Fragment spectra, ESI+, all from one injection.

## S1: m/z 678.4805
minor [5 to 25%]: m/z 121.065 [C8H9O+]; 147.081 [C10H11O+]; 149.096 [C10H13O+]; 165.091 [C10H13O2+]; 209.118 [C12H17O3+]; 273.221
major [25 to 60%]: m/z 177.113 [C8H17O4+]; 247.206 [C17H27O+]
dominant [over 60%]: m/z 133.086 [C6H13O3+]; 291.232 [C19H31O2+]
Best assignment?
[M+NH4]+ of C35H64O11; a weak lead is CCCCCCCCCc1ccc(OCCOCCOCCOCCOCCOCCOCCOCCOCCOCCO)cc1 or something close to it. Elutes at 390 s.
Chance of each structure for C35H64O11 [M+NH4]+: CCCCCCCCCc1ccc(OCCOCCOCCOCCOCCOCCOCCOCCOCCOCCO)cc1, p=0.34 | CC(C)CC(C)CC(C)c1ccc(OCCOCCOCCOCCOCCOCCOCCOCCOCCOCCO)cc1, p=0.06 | CCC(C)CCC(CC)c1ccc(OCCOCCOCCOCCOCCOCCOCCOCCOCCOCCO)cc1, p=0.06 | CCCCCCC(C)(C)c1ccc(OCCOCCOCCOCCOCCOCCOCCOCCOCCOCCO)cc1, p=0.04 | CC(C)CCCCCCc1ccc(OCCOCCOCCOCCOCCOCCOCCOCCOCCOCCO)cc1, p=0.03 | something else, p=0.47

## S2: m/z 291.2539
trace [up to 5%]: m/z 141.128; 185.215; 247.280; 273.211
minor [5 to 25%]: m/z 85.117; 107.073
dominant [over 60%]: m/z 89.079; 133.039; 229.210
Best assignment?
The ion is C16H35O4+. This scan alone may not settle the call. Much of the strong signal is not assigned to this ion. Elutes at 393 s.

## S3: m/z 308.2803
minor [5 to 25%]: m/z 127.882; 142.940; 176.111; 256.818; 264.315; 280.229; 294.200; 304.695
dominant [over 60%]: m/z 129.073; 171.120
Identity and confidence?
Best ion formula, uncertain: C16H38NO4+. Another ion of the same compound would help confirm this. Elutes at 393 s.

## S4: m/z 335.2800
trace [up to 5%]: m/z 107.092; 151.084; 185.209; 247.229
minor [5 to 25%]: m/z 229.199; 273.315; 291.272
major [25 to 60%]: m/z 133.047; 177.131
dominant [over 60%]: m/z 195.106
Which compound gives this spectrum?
The ion is C18H39O5+. This scan alone may not settle the call. Much of the strong signal is not assigned to this ion. Elutes at 396 s.

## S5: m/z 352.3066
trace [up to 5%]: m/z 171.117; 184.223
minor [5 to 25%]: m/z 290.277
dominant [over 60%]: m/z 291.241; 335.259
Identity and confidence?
Best ion formula, uncertain: C18H42NO5+. Another ion of the same compound would help confirm this. Much of the strong signal is not assigned to this ion. Elutes at 396 s.

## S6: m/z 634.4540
minor [5 to 25%]: m/z 121.065 [C8H9O+]; 147.081 [C10H11O+]; 149.097 [C10H13O+]; 165.091 [C10H13O2+]; 209.118 [C12H17O3+]; 273.222 [C19H29O+]
major [25 to 60%]: m/z 177.113 [C8H17O4+]; 247.206 [C17H27O+]
dominant [over 60%]: m/z 133.086 [C6H13O3+]; 291.233 [C19H31O2+]
What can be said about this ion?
Tentatively Nonoxynol-9, CCCCCCCCCc1ccc(OCCOCCOCCOCCOCCOCCOCCOCCOCCO)cc1 (C33H60O10, [M+NH4]+). Likely class: Phenol ethers. Elutes at 399 s.
Chance of each structure for C33H60O10 [M+NH4]+: Nonoxynol-9, CCCCCCCCCc1ccc(OCCOCCOCCOCCOCCOCCOCCOCCOCCO)cc1, p=0.52 | CCC(C)CCC(CC)c1ccc(OCCOCCOCCOCCOCCOCCOCCOCCOCCO)cc1, p=0.07 | CCC(C)CC(C)(CC)c1ccc(OCCOCCOCCOCCOCCOCCOCCOCCOCCO)cc1, p=0.06 | CCCCCCC(C)(C)c1ccc(OCCOCCOCCOCCOCCOCCOCCOCCOCCO)cc1, p=0.05 | something else, p=0.30

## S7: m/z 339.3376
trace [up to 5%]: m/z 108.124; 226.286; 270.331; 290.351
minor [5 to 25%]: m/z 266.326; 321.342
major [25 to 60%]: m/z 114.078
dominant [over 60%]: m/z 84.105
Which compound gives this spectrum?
Best ion formula, uncertain: C21H43N2O+. This scan alone may not settle the call. Much of the strong signal is not assigned to this ion. Elutes at 404 s.

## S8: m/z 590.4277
minor [5 to 25%]: m/z 121.065 [C8H9O+]; 147.081 [C10H11O+]; 209.118 [C12H17O3+]; 447.263; 590.435
major [25 to 60%]: m/z 165.092 [C10H13O2+]; 177.113; 247.207 [C17H27O+]
dominant [over 60%]: m/z 133.086; 291.233 [C19H31O2+]
Best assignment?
[M+NH4]+ of C31H56O9; a weak lead is CCCCCCCCCc1ccc(OCCOCCOCCOCCOCCOCCOCCOCCO)cc1 or something close to it. Elutes at 405 s.
Chance of each structure for C31H56O9 [M+NH4]+: CCCCCCCCCc1ccc(OCCOCCOCCOCCOCCOCCOCCOCCO)cc1, p=0.32 | CCCCCCC(C)(C)c1ccc(OCCOCCOCCOCCOCCOCCOCCOCCO)cc1, p=0.06 | CCC(C)CCC(CC)c1ccc(OCCOCCOCCOCCOCCOCCOCCOCCO)cc1, p=0.04 | CCCCC(CCCC)c1ccc(OCCOCCOCCOCCOCCOCCOCCOCCO)cc1, p=0.04 | CCCCCC(C)(CC)c1ccc(OCCOCCOCCOCCOCCOCCOCCOCCO)cc1, p=0.03 | something else, p=0.51

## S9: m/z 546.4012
minor [5 to 25%]: m/z 147.081 [C10H11O+]; 177.113; 209.118 [C12H17O3+]; 335.257; 403.236
major [25 to 60%]: m/z 121.065 [C8H9O+]; 165.092 [C10H13O2+]; 247.206 [C17H27O+]
dominant [over 60%]: m/z 133.086; 291.233 [C19H31O2+]
Which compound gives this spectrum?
[M+NH4]+ of C29H52O8; a weak lead is CCCCCCCCCc1ccc(OCCOCCOCCOCCOCCOCCOCCO)cc1 or something close to it. Elutes at 407 s.
Chance of each structure for C29H52O8 [M+NH4]+: CCCCCCCCCc1ccc(OCCOCCOCCOCCOCCOCCOCCO)cc1, p=0.21 | CCCCCCC(C)(C)c1ccc(OCCOCCOCCOCCOCCOCCOCCO)cc1, p=0.17 | something else, p=0.62

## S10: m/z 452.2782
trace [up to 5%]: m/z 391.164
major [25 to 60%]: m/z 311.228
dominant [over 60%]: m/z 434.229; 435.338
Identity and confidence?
The ion is C21H43NO7P+. This scan alone may not settle the call. Much of the strong signal is not assigned to this ion. Elutes at 409 s.

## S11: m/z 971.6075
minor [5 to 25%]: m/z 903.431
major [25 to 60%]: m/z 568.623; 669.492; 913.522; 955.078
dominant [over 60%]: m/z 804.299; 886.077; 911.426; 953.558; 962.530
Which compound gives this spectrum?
Best ion formula, uncertain: C50H87N2O16+. Another ion of the same compound would help confirm this. Much of the strong signal is not assigned to this ion. Elutes at 415 s.

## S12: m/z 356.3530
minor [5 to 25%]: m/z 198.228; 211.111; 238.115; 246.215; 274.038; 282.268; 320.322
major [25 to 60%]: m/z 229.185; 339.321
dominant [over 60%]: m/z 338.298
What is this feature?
Best ion formula, uncertain: C22H46NO2+. Much of the strong signal is not assigned to this ion. Elutes at 419 s.

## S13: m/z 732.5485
trace [up to 5%]: m/z 358.007
minor [5 to 25%]: m/z 97.101 [C7H13+]; 111.117 [C8H15+]; 113.132 [C8H17+]; 117.091 [C6H13O2+]; 131.070 [C6H11O3+]; 184.074 [C9H12O4+•]; 221.137
major [25 to 60%]: m/z 177.112 [C8H17O4+]
dominant [over 60%]: m/z 133.086 [C6H13O3+]
Best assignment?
[M+NH4]+ of C36H74O13; a weak lead is CCCCCCCCCCCCOCCOCCOCCOCCOCCOCCOCCOCCOCCOCCOCCOCCO or something close to it. Likely class: Organooxygen compounds. Elutes at 421 s.
Chance of each structure for C36H74O13 [M+NH4]+: CCCCCCCCCCCCOCCOCCOCCOCCOCCOCCOCCOCCOCCOCCOCCOCCO, p=0.55 | something else, p=0.45

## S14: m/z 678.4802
minor [5 to 25%]: m/z 121.065 [C8H9O+]; 131.071 [C6H11O3+]; 147.081 [C10H11O+]; 149.097 [C10H13O+]; 165.092 [C10H13O2+]; 273.222 [C19H29O+]
major [25 to 60%]: m/z 177.112 [C8H17O4+]; 247.207 [C17H27O+]
dominant [over 60%]: m/z 133.086 [C6H13O3+]; 291.233 [C19H31O2+]
Identity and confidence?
[M+NH4]+ of C35H64O11; a weak lead is CCCCCCCCCc1ccc(OCCOCCOCCOCCOCCOCCOCCOCCOCCOCCO)cc1 or something close to it. Likely class: Phenol ethers. Elutes at 422 s.
Chance of each structure for C35H64O11 [M+NH4]+: CCCCCCCCCc1ccc(OCCOCCOCCOCCOCCOCCOCCOCCOCCOCCO)cc1, p=0.34 | CC(C)CC(C)CC(C)c1ccc(OCCOCCOCCOCCOCCOCCOCCOCCOCCOCCO)cc1, p=0.06 | CCC(C)CCC(CC)c1ccc(OCCOCCOCCOCCOCCOCCOCCOCCOCCOCCO)cc1, p=0.06 | CCCCCCC(C)(C)c1ccc(OCCOCCOCCOCCOCCOCCOCCOCCOCCOCCO)cc1, p=0.04 | CC(C)CCCCCCc1ccc(OCCOCCOCCOCCOCCOCCOCCOCCOCCOCCO)cc1, p=0.03 | something else, p=0.47

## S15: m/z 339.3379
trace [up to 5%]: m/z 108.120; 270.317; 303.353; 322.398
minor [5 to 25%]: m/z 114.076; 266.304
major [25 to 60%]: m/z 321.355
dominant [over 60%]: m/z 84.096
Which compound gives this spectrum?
Best ion formula, uncertain: C21H43N2O+. This scan alone may not settle the call. Much of the strong signal is not assigned to this ion. Elutes at 425 s.

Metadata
Sample origin: Homo sapiens
Mass spectrometer: LTQ Orbitrap Velos
Sample metadata: material: cells; treatment: viral protein NSP4 plasmid; strain: HEK293T; time: 48 h
Data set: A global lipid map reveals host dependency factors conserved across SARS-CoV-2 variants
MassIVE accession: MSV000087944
